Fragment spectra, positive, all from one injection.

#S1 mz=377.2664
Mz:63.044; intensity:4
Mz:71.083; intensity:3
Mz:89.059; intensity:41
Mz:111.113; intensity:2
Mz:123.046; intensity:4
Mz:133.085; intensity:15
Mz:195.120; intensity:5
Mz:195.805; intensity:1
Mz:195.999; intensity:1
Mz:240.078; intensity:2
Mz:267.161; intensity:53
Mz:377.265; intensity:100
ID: Best ion formula, uncertain: C21H38NaO4+. This ion alone may not settle the call. It comes off at 1062 s.
Peaks:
- 377.265 = C21H38NaO4+ (precursor)
- 63.044 = C2H7O2+

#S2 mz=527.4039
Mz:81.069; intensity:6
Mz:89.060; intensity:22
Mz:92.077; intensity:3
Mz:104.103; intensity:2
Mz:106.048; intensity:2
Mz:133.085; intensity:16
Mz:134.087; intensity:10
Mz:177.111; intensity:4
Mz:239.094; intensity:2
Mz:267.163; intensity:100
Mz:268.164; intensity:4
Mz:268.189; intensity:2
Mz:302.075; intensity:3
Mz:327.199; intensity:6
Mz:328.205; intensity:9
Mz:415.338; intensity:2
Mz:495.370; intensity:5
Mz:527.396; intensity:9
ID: No confident formula. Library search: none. It comes off at 1064 s.

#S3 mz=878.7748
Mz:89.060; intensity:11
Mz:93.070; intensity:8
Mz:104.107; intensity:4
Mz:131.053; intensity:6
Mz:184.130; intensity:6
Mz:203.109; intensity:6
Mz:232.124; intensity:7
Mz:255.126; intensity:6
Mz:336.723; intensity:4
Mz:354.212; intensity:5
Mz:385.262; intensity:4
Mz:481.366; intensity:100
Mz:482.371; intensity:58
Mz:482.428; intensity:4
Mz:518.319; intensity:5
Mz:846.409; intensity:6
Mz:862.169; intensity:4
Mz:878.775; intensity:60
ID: No confident formula. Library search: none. It comes off at 1065 s.

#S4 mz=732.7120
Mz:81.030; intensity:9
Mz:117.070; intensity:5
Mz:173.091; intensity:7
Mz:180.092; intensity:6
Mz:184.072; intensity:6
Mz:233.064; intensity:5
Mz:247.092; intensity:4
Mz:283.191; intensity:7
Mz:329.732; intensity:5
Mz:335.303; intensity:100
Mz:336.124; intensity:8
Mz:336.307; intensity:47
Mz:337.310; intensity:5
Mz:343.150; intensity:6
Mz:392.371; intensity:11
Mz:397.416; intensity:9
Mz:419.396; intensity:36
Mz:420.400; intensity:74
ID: No confident formula. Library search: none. It comes off at 1065 s.

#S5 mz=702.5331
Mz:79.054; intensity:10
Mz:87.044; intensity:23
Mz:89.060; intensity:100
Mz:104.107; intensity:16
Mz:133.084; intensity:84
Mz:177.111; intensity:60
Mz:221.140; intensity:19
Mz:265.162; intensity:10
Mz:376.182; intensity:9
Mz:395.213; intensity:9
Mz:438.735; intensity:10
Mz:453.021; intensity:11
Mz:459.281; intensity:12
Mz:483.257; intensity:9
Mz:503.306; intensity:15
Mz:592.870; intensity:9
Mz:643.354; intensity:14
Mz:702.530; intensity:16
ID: Best ion formula, uncertain: C35H76NO12+. It comes off at 1066 s.
Peaks:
- 702.530 = C35H76NO12+ (precursor)
- 503.306 = C22H47O12+
- 376.182 = C13H30NO11+
- 265.162 = C12H25O6+
- 221.140 = C13H19NO2+•
- 177.111 = C8H17O4+
- 89.060 = C4H9O2+
- 87.044 = C4H7O2+
- 79.054 = C6H7+
Candidates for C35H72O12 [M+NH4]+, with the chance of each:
- CCCCCCCCCCCCCOCCOCCOCCOCCOCCOCCOCCOCCOCCOCCOCCO (0.22)
- CC(C)CCCCCCCCCCOCCOCCOCCOCCOCCOCCOCCOCCOCCOCCOCCO (0.05)
- not listed (0.73)

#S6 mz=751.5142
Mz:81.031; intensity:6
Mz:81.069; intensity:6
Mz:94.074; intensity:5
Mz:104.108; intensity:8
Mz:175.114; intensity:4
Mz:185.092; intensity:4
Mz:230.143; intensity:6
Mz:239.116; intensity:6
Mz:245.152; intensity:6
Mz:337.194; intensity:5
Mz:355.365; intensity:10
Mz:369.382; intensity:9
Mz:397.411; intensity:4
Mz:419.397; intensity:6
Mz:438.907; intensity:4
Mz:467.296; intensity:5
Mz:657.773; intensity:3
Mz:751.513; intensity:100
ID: Best ion formula, uncertain: C37H76NaO13+. This ion alone may not settle the call. It comes off at 1068 s.

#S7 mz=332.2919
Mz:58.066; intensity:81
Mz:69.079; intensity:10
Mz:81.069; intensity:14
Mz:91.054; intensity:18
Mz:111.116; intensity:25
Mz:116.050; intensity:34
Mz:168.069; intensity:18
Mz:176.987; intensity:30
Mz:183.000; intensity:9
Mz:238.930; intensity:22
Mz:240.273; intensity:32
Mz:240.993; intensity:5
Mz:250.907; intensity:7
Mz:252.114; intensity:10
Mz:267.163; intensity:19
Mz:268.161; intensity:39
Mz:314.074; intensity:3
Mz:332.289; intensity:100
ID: Composition C20H39NNaO+; not identified further. This ion alone may not settle the call. It comes off at 1071 s.

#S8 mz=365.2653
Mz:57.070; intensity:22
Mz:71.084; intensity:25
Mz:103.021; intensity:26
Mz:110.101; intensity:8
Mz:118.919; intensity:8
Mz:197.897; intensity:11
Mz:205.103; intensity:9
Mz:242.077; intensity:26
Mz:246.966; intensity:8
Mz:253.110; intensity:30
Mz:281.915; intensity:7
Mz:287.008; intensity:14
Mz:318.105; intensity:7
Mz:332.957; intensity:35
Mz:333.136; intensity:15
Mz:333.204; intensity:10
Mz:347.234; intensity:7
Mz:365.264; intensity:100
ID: No confident formula. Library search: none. It comes off at 1074 s.

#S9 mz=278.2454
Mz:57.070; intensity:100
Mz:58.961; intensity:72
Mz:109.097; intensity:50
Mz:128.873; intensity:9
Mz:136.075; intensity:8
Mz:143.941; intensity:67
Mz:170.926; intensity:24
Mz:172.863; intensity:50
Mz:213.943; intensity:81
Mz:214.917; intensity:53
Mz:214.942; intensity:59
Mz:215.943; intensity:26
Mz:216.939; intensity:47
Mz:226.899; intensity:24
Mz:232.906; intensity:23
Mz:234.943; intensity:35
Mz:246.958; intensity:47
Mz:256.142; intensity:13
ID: Composition C16H33NNaO+; not identified further. This ion alone may not settle the call. Some main peaks are unassigned, so the spectrum may be mixed. It comes off at 1075 s.

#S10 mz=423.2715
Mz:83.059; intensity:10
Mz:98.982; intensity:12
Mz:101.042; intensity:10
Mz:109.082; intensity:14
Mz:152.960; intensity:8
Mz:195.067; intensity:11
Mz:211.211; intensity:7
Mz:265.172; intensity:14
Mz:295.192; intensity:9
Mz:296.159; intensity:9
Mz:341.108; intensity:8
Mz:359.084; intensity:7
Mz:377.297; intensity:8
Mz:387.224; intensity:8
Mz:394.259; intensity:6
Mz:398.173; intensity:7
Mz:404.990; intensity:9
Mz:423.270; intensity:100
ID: No confident formula. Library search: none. It comes off at 1076 s.

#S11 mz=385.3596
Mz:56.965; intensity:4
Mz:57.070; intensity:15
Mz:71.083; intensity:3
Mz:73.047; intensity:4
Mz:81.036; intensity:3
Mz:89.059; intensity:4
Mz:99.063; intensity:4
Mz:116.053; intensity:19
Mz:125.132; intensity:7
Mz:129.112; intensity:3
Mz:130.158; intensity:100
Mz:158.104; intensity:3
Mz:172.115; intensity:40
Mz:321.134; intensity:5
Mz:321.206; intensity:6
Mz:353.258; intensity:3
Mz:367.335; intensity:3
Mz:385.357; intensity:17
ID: No confident formula. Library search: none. It comes off at 1076 s.

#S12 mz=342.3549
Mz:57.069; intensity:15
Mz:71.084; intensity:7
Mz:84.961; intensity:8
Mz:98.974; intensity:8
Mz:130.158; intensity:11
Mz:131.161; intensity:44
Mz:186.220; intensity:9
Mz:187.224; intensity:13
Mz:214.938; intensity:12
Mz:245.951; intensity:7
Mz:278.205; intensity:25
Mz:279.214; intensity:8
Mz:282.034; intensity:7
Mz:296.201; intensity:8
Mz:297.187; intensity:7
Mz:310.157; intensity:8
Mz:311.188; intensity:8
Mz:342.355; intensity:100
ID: No confident formula. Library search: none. It comes off at 1083 s.

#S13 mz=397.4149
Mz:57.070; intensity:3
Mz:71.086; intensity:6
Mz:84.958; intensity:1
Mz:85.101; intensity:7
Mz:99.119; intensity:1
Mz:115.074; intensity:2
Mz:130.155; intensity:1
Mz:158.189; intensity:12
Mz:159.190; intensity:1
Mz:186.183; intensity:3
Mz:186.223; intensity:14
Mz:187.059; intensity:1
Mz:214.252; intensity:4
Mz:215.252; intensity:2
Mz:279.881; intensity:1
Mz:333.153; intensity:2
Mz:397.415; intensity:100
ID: C25H53N2O+; most likely C25H52N2O as [M+H]+. No structure assigned. This scan alone may not settle the call. It comes off at 1083 s.
Peaks:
- 397.415 = C25H53N2O+ (precursor)
- 214.252 = C14H32N+
- 186.183 = C11H24NO+
- 158.189 = C10H24N+
- 85.101 = C6H13+
- 57.070 = C4H9+
Candidates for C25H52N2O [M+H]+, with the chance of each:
- 1,3-didodecylurea, CCCCCCCCCCCCNC(=O)NCCCCCCCCCCCC (0.15)
- tetracosylurea, CCCCCCCCCCCCCCCCCCCCCCCCNC(N)=O (0.03)
- not listed (0.82)

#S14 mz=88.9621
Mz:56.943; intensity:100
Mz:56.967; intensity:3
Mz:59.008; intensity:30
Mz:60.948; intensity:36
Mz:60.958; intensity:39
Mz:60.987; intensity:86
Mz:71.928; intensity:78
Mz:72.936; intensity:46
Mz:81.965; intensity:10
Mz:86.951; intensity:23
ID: Reads as inorganic or metal-containing ion. It comes off at 1088 s.

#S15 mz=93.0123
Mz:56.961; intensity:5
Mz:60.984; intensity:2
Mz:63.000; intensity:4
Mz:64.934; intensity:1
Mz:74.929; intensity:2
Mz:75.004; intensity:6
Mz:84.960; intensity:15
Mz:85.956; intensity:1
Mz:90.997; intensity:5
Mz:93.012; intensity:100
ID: Reads as inorganic or metal-containing ion. This scan alone may not settle the call. It comes off at 1096 s.

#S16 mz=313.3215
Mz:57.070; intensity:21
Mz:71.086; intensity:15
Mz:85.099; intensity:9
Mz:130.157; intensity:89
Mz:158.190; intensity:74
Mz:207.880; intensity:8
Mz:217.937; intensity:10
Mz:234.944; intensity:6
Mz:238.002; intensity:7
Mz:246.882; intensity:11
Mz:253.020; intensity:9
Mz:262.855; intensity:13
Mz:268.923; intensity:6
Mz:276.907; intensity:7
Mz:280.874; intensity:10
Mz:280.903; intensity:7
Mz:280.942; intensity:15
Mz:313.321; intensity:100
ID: Best ion formula, uncertain: C19H41N2O+. It comes off at 1098 s.

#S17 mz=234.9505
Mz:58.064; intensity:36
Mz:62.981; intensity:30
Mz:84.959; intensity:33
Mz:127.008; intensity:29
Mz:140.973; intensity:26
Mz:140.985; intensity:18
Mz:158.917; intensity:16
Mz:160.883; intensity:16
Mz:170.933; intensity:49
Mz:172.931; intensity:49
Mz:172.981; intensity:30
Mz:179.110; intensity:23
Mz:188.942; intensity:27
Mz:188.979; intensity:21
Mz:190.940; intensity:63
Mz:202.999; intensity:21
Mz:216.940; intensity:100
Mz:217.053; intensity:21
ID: Precursor loses H2O to 216.940. No confident formula. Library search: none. It comes off at 1099 s.

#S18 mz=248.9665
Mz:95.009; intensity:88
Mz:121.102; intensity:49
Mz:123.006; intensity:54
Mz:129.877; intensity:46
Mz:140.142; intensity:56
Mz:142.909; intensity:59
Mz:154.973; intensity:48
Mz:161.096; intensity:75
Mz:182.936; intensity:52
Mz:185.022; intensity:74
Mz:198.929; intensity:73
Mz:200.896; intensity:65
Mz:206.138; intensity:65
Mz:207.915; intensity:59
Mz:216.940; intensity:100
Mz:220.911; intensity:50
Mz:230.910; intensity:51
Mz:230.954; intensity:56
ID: Precursor loses CH4O to 216.940. No confident formula. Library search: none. It comes off at 1104 s.

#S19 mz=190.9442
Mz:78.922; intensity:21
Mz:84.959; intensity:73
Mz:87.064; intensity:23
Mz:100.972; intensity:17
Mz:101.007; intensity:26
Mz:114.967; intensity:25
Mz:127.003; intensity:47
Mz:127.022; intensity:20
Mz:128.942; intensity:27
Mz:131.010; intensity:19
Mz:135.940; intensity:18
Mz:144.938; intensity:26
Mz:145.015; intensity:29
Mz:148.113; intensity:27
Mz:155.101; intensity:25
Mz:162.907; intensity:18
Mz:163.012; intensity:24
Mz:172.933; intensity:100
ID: Best ion formula, uncertain: C4H4BrN2O2+. Some main peaks are unassigned, so the spectrum may be mixed. It comes off at 1111 s.

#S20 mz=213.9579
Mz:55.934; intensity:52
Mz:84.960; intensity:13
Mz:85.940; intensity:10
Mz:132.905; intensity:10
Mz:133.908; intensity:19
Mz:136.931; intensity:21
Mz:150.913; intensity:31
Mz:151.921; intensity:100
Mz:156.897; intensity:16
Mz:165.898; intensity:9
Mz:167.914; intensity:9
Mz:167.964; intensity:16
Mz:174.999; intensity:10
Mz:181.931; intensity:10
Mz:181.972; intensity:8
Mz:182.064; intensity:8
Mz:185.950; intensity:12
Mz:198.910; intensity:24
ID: Reads as inorganic or metal-containing ion. This scan alone may not settle the call. It comes off at 1113 s.

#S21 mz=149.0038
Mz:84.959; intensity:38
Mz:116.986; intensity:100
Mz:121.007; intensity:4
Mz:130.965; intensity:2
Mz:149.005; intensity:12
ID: Reads as inorganic or metal-containing ion. It comes off at 1119 s.

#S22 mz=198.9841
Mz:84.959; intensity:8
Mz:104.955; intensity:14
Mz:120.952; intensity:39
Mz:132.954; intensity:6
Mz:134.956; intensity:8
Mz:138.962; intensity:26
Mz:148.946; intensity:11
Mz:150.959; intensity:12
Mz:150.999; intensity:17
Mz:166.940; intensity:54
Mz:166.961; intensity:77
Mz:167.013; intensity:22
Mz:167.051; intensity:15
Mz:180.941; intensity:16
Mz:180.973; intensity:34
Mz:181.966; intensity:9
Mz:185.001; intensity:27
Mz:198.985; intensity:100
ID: Reads as inorganic or metal-containing ion. This scan alone may not settle the call. It comes off at 1120 s.

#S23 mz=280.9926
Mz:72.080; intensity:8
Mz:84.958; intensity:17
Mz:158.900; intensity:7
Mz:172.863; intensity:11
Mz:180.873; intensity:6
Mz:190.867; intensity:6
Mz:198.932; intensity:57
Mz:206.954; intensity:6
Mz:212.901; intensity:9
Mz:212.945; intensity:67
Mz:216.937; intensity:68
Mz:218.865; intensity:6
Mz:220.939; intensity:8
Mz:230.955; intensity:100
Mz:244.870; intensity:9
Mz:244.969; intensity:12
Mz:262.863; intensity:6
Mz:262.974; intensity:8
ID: Reads as inorganic or metal-containing ion. It comes off at 1133 s.

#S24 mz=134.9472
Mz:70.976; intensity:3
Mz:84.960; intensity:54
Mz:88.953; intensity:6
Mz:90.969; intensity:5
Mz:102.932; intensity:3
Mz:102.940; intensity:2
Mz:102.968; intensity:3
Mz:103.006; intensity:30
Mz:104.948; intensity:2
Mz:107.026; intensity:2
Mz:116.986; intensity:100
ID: Reads as inorganic or metal-containing ion. It comes off at 1139 s.

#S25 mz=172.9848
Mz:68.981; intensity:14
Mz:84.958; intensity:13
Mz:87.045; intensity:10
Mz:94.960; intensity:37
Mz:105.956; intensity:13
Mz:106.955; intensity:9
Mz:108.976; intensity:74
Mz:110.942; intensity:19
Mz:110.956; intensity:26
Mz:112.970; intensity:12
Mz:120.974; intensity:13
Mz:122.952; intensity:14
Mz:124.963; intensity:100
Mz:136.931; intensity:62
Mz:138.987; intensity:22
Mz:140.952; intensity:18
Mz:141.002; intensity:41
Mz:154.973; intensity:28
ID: Reads as inorganic or metal-containing ion. This scan alone may not settle the call. It comes off at 1143 s.

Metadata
Source: Mus musculus
Instrument: 6545 Q-TOF LC/MS
Preparation in this study: BALF extracted with chloroform-methanol-water (1:3:1); LC-MS/MS on Agilent 6545 Q-TOF, Poroshell 120 SB-C18 column (2.1x100 mm, 2.7 um), positive mode.
Latitude and longitude as deposited: 40.00 N, 83.02 W
Health: ARDS model
Treatment: sham (no EV treatment)
Extract: chloroform-methanol-water (1:3:1)
Material: bronchoalveolar lavage fluid
Title: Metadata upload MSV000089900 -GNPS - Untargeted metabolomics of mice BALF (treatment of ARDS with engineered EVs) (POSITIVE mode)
